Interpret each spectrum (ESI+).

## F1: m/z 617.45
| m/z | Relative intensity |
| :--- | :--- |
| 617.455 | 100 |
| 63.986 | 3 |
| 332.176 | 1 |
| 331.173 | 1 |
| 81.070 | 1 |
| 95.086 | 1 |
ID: Low-mass fragments fit 95.086 C7H11+, 81.070 C6H9+. Retention time: 8.3 min.

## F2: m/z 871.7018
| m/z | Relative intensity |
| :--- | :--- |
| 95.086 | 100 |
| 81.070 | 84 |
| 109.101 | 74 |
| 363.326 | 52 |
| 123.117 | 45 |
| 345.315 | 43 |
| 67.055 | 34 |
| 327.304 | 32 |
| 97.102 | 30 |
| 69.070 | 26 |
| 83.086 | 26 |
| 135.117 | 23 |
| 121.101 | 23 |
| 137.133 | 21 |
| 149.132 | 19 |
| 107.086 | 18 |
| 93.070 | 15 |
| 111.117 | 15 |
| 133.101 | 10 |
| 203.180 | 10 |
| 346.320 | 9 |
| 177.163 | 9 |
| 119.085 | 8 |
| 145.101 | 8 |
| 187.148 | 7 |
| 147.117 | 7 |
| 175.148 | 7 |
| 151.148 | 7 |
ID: Low-mass fragments fit 149.132 C11H17+, 147.117 C11H15+, 145.101 C11H13+, 137.133 C10H17+, 135.117 C10H15+, 133.101 C10H13+, 123.117 C9H15+, 119.085 C9H11+, 111.117 C8H15+, 109.101 C8H13+, 107.086 C8H11+, 97.102 C7H13+, 95.086 C7H11+, 93.070 C7H9+, 83.086 C6H11+, 81.070 C6H9+, 69.070 C5H9+, 67.055 C5H7+. Retention time: 8.4 min.

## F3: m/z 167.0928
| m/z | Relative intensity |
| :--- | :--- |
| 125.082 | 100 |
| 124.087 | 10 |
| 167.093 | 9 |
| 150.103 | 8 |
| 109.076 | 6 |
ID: Low-mass fragments fit 125.082 C5H9N4+, 124.087 C6H10N3+, 109.076 C6H9N2+. Retention time: 8.9 min.

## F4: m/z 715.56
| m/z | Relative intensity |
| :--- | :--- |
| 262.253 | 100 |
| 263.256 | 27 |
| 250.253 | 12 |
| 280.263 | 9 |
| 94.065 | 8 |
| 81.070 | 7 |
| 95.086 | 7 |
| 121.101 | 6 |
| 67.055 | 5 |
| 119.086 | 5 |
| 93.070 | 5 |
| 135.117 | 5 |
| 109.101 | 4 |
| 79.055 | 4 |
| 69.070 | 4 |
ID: Low-mass fragments fit 119.086 C9H11+, 95.086 C7H11+, 94.065 C6H8N+, 81.070 C6H9+, 67.055 C5H7+. Retention time: 9.0 min.

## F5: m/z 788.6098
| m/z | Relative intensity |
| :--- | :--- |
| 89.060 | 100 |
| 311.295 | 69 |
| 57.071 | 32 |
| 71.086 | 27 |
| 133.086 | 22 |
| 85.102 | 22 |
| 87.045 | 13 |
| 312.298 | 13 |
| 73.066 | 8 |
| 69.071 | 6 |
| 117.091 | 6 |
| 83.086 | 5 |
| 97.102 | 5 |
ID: Low-mass fragments fit 133.086 C6H13O3+, 117.091 C6H13O2+, 97.102 C7H13+, 89.060 C4H9O2+, 87.045 C4H7O2+, 85.102 C6H13+, 83.086 C6H11+. Retention time: 9.1 min.

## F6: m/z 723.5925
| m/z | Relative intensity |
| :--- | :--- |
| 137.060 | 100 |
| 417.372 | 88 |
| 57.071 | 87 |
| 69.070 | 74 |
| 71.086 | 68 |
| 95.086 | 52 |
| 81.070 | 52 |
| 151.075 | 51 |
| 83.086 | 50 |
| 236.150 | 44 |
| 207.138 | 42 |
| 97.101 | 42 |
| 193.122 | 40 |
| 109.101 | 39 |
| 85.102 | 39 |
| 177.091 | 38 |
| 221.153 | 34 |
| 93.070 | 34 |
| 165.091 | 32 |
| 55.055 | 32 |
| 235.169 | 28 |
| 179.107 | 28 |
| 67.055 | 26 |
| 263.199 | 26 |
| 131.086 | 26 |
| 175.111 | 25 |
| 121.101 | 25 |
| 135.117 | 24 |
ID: Low-mass fragments fit 135.117 C10H15+, 131.086 C10H11+, 109.101 C8H13+, 97.101 C7H13+, 95.086 C7H11+, 93.070 C7H9+, 85.102 C6H13+, 83.086 C6H11+, 81.070 C6H9+, 71.086 C5H11+, 69.070 C5H9+, 67.055 C5H7+. Retention time: 9.1 min.

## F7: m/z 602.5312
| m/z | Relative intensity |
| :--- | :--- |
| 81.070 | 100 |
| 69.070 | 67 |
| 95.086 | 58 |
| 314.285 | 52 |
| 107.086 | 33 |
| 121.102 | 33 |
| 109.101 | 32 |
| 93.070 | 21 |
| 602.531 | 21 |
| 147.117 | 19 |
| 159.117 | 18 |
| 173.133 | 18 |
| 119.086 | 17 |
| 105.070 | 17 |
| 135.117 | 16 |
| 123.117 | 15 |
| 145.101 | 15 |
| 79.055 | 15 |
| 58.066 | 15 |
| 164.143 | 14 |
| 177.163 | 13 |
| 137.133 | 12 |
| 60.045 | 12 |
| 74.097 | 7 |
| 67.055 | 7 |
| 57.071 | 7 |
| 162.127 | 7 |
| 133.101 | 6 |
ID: Low-mass fragments fit 173.133 C13H17+, 164.143 C11H18N+, 159.117 C12H15+, 147.117 C11H15+, 145.101 C11H13+, 137.133 C10H17+, 135.117 C10H15+, 133.101 C10H13+, 123.117 C9H15+, 119.086 C9H11+, 109.101 C8H13+, 107.086 C8H11+, 105.070 C8H9+, 95.086 C7H11+, 93.070 C7H9+, 81.070 C6H9+, 79.055 C6H7+, 74.097 C4H12N+, 69.070 C5H9+, 67.055 C5H7+, 58.066 C3H8N+. Retention time: 9.4 min.

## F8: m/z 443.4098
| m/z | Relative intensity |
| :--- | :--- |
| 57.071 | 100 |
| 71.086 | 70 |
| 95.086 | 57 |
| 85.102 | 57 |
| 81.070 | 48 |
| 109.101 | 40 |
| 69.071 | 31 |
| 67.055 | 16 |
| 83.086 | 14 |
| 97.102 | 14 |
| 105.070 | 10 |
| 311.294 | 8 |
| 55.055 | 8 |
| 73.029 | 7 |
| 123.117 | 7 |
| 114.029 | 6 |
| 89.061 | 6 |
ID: Low-mass fragments fit 123.117 C9H15+, 109.101 C8H13+, 105.070 C8H9+, 97.102 C7H13+, 95.086 C7H11+, 85.102 C6H13+, 83.086 C6H11+, 81.070 C6H9+, 67.055 C5H7+. Retention time: 9.5 min.

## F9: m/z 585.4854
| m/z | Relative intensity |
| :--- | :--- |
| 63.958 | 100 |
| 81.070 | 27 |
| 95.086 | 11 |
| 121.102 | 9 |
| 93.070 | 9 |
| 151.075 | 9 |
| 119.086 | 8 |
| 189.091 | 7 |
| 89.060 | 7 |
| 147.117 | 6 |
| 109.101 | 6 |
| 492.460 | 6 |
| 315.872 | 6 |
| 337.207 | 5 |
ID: Low-mass fragments fit 147.117 C11H15+, 119.086 C9H11+, 109.101 C8H13+, 95.086 C7H11+, 93.070 C7H9+, 89.060 C4H9O2+, 81.070 C6H9+. Retention time: 10.3 min.

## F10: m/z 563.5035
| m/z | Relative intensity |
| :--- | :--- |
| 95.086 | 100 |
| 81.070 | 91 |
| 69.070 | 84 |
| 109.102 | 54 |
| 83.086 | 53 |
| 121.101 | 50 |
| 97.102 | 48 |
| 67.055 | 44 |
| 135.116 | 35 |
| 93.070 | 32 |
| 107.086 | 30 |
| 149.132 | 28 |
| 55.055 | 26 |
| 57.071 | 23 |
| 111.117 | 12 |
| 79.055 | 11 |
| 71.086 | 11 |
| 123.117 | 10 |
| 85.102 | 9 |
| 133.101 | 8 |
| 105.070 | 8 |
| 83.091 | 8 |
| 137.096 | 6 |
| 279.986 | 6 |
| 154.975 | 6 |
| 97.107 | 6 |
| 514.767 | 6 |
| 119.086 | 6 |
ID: Low-mass fragments fit 149.132 C11H17+, 137.096 C9H13O+, 123.117 C9H15+, 119.086 C9H11+, 111.117 C8H15+, 109.102 C8H13+, 107.086 C8H11+, 105.070 C8H9+, 97.102 C7H13+, 95.086 C7H11+, 93.070 C7H9+, 85.102 C6H13+, 83.086 C6H11+, 81.070 C6H9+, 79.055 C6H7+, 71.086 C5H11+, 69.070 C5H9+, 67.055 C5H7+. Retention time: 10.3 min.

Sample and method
Species: Euphorbiaceae
Instrument: Q-Exactive Plus
Study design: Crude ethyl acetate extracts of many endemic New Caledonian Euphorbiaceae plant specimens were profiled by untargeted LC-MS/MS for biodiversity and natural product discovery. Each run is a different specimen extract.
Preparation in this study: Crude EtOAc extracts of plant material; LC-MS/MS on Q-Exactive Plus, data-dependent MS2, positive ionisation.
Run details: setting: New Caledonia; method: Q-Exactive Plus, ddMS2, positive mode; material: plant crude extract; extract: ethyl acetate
Title: New Caledonian Euphorbiaceae part2
